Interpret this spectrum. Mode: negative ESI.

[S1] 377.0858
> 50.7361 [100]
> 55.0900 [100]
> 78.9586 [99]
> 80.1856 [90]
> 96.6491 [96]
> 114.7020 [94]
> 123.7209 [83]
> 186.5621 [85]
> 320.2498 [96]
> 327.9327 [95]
Ion formula C11H22O12P-; adduct and structure open. Some main peaks are unassigned, so the spectrum may be mixed. It comes off at 0.9 min. Energy setting: 35.

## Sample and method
Sample origin: Vibrio cholerae
Acquired on: Thermo Fusion Orbitrap
Study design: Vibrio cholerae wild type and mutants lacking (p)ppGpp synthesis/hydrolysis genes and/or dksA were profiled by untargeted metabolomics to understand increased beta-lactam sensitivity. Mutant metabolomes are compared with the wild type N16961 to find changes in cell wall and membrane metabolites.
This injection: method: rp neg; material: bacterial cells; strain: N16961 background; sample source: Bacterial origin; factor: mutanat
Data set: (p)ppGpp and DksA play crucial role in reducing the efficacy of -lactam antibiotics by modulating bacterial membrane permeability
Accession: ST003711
